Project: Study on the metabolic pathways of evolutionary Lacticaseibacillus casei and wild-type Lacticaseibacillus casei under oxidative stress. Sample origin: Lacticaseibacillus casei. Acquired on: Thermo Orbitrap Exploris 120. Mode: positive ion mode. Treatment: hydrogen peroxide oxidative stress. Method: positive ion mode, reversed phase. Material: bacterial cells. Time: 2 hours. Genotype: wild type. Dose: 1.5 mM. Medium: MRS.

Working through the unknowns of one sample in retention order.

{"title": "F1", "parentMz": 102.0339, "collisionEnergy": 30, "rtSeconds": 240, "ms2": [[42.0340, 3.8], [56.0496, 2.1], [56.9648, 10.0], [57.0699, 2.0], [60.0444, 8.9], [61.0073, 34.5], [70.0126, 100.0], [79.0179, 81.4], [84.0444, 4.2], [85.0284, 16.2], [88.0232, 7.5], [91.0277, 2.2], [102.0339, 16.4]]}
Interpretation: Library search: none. No confident formula.

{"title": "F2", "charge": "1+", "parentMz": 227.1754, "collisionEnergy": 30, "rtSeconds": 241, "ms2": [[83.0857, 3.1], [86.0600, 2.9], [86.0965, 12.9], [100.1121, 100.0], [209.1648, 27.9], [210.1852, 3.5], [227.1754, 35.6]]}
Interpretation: Peaks explained: 209.1648 C12H21N2O+, 100.1121 C6H14N+, 86.0965 C5H12N+. [M+H]+ of C12H22N2O2; best candidate, uncertain: 1,8-diazacyclotetradecane-2,7-dione, O=C1CCCCC(=O)NCCCCCCN1.
Ranked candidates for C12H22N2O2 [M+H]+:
  0.52 1,8-diazacyclotetradecane-2,7-dione, O=C1CCCCC(=O)NCCCCCCN1
  0.48 not listed

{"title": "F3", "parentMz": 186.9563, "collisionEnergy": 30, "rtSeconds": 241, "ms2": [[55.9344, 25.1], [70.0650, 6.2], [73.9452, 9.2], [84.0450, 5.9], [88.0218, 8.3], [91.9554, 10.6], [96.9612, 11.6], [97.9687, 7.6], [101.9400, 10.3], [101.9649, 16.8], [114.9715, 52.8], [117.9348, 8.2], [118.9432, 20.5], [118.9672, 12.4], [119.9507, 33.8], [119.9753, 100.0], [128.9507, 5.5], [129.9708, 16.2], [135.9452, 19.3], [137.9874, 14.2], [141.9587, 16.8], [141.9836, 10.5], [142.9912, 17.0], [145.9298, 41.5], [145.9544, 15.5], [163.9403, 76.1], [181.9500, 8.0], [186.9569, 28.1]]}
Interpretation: Reads as inorganic or metal-containing ion.

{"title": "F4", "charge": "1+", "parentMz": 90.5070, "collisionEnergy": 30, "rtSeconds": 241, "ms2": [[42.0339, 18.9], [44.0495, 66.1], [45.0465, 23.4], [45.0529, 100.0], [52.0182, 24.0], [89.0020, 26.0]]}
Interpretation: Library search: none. No confident formula.

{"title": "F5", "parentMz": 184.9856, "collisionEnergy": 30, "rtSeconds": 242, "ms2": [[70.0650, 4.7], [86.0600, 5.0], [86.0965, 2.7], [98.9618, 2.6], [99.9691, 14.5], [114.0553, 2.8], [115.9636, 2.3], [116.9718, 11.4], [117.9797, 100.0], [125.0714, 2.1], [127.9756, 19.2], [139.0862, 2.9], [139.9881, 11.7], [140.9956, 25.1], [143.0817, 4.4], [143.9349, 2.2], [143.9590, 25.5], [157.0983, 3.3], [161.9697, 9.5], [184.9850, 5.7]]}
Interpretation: Reads as inorganic or metal-containing ion.

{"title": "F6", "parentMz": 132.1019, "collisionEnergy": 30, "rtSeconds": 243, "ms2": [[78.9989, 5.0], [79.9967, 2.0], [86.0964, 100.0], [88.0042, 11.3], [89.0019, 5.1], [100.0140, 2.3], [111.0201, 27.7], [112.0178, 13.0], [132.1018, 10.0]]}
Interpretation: Likely formula C6H13NO2 ([M+H]+, ion C6H14NO2+). Likely class: Carboxylic acids and derivatives. A better scan would help confirm this.
Ranked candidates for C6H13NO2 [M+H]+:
  0.12 Leucine, CC(C)CC(N)C(=O)O
  0.06 Isoleucine, CCC(C)C(N)C(=O)O
  0.04 Norleucine, CCCCC(N)C(=O)O
  0.78 not listed

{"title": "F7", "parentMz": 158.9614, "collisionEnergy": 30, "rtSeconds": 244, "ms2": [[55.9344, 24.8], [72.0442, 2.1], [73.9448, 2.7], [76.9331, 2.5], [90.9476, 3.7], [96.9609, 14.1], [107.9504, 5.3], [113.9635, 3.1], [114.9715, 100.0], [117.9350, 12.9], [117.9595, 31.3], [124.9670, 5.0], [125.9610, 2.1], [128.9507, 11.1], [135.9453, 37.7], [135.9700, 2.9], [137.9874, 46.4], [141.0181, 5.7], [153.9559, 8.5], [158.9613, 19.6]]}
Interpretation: Reads as inorganic or metal-containing ion.

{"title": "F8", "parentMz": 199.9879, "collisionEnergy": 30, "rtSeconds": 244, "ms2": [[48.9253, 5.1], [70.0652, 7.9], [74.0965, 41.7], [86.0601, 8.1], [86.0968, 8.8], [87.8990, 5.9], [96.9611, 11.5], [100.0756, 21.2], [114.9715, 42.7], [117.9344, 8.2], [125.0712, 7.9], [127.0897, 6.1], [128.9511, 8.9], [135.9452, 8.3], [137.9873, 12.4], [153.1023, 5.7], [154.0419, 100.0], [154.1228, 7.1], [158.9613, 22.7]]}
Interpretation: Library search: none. No confident formula.

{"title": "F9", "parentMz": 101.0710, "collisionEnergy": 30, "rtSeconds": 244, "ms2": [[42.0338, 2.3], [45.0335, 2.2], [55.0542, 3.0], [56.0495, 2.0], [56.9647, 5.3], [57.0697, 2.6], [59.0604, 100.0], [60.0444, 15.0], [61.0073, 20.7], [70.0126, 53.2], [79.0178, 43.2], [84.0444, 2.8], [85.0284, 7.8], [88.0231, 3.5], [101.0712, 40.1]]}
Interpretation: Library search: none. No confident formula. Precursor loses C2H2O to 59.0604. By mass alone: 60.0444 C2H6NO+, 59.0604 C2H7N2+. The spectrum may be mixed.

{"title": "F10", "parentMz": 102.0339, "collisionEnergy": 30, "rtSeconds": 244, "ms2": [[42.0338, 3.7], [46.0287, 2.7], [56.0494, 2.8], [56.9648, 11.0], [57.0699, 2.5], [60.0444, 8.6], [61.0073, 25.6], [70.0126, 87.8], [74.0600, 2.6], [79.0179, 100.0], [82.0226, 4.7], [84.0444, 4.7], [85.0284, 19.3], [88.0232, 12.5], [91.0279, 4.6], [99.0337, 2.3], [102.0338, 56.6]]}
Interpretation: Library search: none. No confident formula.

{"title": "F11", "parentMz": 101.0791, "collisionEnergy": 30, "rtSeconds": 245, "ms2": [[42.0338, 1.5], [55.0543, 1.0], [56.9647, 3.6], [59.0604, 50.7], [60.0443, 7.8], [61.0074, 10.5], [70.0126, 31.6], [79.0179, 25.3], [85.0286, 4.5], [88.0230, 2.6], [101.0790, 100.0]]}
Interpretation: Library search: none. No confident formula. The spectrum may be mixed.

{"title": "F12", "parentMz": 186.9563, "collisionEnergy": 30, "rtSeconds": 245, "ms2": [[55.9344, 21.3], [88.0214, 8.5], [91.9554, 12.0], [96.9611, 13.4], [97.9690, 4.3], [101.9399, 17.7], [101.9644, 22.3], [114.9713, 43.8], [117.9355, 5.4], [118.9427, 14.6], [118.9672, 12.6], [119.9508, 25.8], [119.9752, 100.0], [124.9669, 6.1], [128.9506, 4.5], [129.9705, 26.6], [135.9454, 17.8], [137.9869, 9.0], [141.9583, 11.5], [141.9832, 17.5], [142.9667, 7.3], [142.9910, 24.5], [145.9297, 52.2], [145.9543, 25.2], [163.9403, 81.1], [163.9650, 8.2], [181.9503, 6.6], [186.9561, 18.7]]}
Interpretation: Reads as inorganic or metal-containing ion.

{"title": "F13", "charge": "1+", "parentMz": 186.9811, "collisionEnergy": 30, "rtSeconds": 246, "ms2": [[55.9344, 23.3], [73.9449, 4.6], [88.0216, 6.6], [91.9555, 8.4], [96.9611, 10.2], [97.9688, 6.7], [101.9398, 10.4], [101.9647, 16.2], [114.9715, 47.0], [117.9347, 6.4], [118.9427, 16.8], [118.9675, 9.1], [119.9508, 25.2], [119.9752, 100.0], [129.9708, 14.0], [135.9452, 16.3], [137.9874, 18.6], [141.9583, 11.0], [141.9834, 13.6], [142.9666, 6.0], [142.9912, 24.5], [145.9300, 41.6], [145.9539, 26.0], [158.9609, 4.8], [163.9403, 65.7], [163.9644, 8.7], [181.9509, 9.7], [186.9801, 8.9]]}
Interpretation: Reads as inorganic or metal-containing ion. The spectrum may be mixed.

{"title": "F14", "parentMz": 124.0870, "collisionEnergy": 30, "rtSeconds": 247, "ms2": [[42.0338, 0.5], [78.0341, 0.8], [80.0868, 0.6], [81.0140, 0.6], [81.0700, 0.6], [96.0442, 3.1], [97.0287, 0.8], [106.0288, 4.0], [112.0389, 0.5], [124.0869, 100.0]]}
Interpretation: Tentative composition C6H10N3+. A better scan would help confirm this.

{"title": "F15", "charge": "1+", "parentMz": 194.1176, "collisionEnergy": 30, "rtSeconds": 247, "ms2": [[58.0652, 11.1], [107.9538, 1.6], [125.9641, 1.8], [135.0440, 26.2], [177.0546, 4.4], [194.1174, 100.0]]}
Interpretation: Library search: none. No confident formula. Precursor loses C3H9N to 135.0440. By mass alone: 58.0652 C3H8N+.

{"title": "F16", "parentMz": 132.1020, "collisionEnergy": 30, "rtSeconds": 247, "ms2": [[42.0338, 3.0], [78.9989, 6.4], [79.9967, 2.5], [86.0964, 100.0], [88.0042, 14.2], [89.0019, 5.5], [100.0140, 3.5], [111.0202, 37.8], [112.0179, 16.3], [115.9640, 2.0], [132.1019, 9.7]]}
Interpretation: Likely formula C6H13NO2 ([M+H]+, ion C6H14NO2+). Likely class: Carboxylic acids and derivatives. A better scan would help confirm this.
Ranked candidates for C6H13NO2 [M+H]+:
  0.12 Leucine, CC(C)CC(N)C(=O)O
  0.06 Isoleucine, CCC(C)C(N)C(=O)O
  0.04 Norleucine, CCCCC(N)C(=O)O
  0.78 not listed

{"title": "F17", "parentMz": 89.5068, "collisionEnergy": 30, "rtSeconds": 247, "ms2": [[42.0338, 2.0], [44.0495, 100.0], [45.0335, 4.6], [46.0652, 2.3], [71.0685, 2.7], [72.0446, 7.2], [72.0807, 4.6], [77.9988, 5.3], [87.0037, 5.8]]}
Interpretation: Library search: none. No confident formula.

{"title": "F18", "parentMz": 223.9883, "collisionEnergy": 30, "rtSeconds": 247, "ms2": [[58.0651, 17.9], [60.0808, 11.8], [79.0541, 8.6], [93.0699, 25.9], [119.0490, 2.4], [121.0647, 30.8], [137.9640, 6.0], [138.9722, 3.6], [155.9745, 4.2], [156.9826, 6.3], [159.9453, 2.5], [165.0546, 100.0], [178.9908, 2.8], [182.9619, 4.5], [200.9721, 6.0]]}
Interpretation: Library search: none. No confident formula. The spectrum may be mixed.

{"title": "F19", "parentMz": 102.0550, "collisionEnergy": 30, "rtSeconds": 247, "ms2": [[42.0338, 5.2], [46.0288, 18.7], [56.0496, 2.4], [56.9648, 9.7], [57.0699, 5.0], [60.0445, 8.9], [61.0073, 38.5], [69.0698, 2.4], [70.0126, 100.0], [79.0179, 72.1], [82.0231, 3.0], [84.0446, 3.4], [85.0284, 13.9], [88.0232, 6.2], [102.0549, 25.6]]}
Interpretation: Peaks explained: 85.0284 C4H5O2+, 46.0288 CH4NO+. Likely formula C4H7NO2 ([M+H]+, ion C4H8NO2+). Much of the strong signal is not assigned to this ion. The spectrum may be mixed.
